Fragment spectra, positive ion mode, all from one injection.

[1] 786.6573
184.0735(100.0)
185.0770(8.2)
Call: Probably SM 40:2;O2, C45H89N2O6P, as [M+H]+. The selected precursor is its M+1 isotope peak. Estimated probability 0.83.

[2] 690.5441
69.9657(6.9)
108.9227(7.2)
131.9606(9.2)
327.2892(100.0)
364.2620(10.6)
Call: Composition C38H77NO7P+; not identified further. Estimated probability 0.97.
Peak assignments: 364.2620: C18H39NO4P+; 327.2892: C20H39O3+

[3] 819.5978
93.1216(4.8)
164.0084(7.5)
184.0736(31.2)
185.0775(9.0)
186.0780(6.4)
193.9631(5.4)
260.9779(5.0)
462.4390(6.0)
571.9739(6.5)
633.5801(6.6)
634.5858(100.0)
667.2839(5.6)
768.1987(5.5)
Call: Tentative composition C44H85NO10P+. The selected precursor is its M+1 isotope peak.

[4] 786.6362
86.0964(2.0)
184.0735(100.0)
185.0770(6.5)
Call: Tentative composition C45H89NO7P+.
Peak assignments: 184.0735: C5H15NO4P+

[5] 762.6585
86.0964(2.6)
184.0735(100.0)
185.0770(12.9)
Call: Probably SM 38:0;O2, C43H89N2O6P, as [M+H]+. The selected precursor is its M+1 isotope peak. Estimated probability 0.82.

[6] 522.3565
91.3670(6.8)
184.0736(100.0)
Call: Composition C26H53NO7P+; not identified further. This scan alone may not settle the call. Estimated probability 0.98.
Peak assignments: 184.0736: C5H15NO4P+

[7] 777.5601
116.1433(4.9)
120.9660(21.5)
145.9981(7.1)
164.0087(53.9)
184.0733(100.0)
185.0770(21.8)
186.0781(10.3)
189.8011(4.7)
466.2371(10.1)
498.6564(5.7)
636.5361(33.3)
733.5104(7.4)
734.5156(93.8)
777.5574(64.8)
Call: Tentative composition C45H79NO7P+. The selected precursor is its M+1 isotope peak. Estimated probability 0.56.

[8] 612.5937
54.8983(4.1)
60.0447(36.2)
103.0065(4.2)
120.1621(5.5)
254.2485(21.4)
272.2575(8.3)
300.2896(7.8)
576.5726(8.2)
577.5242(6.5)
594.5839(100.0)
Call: Tentatively the lipid Cer 38:0;O3 (C38H77NO4, [M+H]+). Estimated probability 0.51.
Peak assignments: 594.5839: C38H76NO3+; 576.5726: C38H74NO2+; 300.2896: C18H38NO2+; 272.2575: C16H34NO2+; 254.2485: C16H32NO+; 60.0447: C2H6NO+

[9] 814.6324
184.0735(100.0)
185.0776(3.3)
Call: C46H89NO8P+; most likely C46H88NO8P as [M+H]+. No structure assigned. Estimated probability 0.96.
Peak assignments: 184.0735: C5H15NO4P+

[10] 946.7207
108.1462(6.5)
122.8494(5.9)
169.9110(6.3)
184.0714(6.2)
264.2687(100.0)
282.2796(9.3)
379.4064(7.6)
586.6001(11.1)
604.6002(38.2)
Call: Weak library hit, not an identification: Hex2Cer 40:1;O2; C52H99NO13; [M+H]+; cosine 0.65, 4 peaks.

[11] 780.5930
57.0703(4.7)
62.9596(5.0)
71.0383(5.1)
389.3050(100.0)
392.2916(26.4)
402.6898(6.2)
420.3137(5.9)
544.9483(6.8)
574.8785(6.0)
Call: Tentative composition C45H83NO7P+. Class: Glycerophospholipids. Estimated probability 0.80.
Peak assignments: 392.2916: C20H43NO4P+; 389.3050: C25H41O3+; 57.0703: C4H9+

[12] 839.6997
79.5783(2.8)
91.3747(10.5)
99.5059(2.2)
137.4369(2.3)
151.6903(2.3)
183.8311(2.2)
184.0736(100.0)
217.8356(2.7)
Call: Probably SM 44:3;O2, C49H95N2O6P, as [M+H]+. Estimated probability 0.81.
Peak assignments: 184.0736: C5H15NO4P+

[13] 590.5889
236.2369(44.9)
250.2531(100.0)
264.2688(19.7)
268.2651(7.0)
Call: C39H76NO2+; most likely C39H77NO3 as [M+H-H2O]+. No structure assigned. Estimated probability 0.83.
Peak assignments: 264.2688: C18H34N+; 250.2531: C17H32N+; 236.2369: C16H30N+

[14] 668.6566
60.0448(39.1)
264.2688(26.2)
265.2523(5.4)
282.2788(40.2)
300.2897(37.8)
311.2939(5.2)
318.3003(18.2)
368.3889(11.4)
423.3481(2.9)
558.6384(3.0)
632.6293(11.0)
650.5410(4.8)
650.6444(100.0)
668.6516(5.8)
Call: Tentatively the lipid Cer 42:0;O3 (C42H85NO4, [M+H]+). Estimated probability 0.67.
Peak assignments: 668.6516: C42H86NO4+ (precursor); 650.6444: C42H84NO3+; 368.3889: C24H50NO+; 318.3003: C18H40NO3+; 311.2939: C20H39O2+; 300.2897: C18H38NO2+; 282.2788: C18H36NO+; 265.2523: C18H33O+; 264.2688: C18H34N+; 60.0448: C2H6NO+

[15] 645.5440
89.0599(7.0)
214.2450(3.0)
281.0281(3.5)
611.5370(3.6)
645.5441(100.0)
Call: Tentative composition C39H74NaO5+.

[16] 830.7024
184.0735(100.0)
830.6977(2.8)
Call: C48H97NO7P+; most likely C48H96NO7P as [M+H]+. No structure assigned. Estimated probability 0.82.
Peak assignments: 830.6977: C48H97NO7P+ (precursor); 184.0735: C5H15NO4P+

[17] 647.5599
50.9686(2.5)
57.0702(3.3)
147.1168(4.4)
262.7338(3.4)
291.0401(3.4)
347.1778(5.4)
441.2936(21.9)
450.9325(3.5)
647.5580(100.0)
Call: By mass alone: 147.1168 C11H15+, 57.0702 C4H9+.

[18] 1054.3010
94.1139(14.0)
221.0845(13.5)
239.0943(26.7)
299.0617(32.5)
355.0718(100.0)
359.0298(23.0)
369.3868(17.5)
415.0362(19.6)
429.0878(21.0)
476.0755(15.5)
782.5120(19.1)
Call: Reads as siloxane background ion. Estimated probability 0.95.

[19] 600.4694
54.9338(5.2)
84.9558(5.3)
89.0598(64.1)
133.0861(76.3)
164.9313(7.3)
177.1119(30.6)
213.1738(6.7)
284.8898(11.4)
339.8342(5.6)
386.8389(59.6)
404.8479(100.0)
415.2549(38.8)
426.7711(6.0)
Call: [M+NH4]+ of C30H62O10; probably Polidocanol, CCCCCCCCCCCCOCCOCCOCCOCCOCCOCCOCCOCCOCCO or a near isomer. Estimated probability 0.88.
Candidates for C30H62O10 [M+NH4]+, with the chance of each: 88% Polidocanol, CCCCCCCCCCCCOCCOCCOCCOCCOCCOCCOCCOCCOCCO; 12% other
Peak assignments: 415.2549: C18H39O10+; 177.1119: C8H17O4+; 133.0861: C6H13O3+; 89.0598: C4H9O2+

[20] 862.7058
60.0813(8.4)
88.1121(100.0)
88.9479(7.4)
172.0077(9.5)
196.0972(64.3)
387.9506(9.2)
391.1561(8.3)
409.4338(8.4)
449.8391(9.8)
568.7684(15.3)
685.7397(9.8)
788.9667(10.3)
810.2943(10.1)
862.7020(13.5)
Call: By mass alone: 88.1121 C5H14N+, 60.0813 C3H10N+.

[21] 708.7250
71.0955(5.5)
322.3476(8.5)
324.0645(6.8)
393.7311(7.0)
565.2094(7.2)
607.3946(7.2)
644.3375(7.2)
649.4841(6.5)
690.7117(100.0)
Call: Probably Cer 46:0;O2, C46H93NO3, as [M+H]+. Estimated probability 0.80.
Peak assignments: 690.7117: C46H92NO2+; 322.3476: C22H44N+

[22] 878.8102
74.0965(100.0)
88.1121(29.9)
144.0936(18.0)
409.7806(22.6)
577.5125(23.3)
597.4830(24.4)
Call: By mass alone: 88.1121 C5H14N+, 74.0965 C4H12N+.

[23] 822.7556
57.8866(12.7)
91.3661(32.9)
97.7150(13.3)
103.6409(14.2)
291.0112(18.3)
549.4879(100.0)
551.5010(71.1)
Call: Composition C51H100NO6+; not identified further. This scan alone may not settle the call.

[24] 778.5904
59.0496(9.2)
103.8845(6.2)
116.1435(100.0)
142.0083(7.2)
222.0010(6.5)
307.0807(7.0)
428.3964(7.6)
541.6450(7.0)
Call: By mass alone: 116.1435 C7H18N+, 59.0496 C3H7O+.

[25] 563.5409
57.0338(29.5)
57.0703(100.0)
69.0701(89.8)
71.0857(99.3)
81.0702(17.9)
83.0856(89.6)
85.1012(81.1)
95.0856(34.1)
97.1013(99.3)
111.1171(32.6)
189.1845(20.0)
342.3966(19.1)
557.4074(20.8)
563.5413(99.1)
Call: Tentative formulas, best first: C37H71O3+ (score 0.81, explains 73%). If C37H71O3+: fragment formulas: 189.1845 C11H25O2+, 111.1171 C8H15+, 97.1013 C7H13+, 95.0856 C7H11+, 85.1012 C6H13+, 83.0856 C6H11+, 81.0702 C6H9+, 71.0857 C5H11+, 69.0701 C5H9+, 57.0703 C4H9+, 57.0338 C3H5O+.

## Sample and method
Organism or sample type: Homo sapiens
Instrument: Thermo Q Exactive Orbitrap
Method: positive polarity, reversed-phase C18
Extract: butanol-methanol (1:1)
Material: LNCaP AI cells
Strain: LNCaP AI
Sample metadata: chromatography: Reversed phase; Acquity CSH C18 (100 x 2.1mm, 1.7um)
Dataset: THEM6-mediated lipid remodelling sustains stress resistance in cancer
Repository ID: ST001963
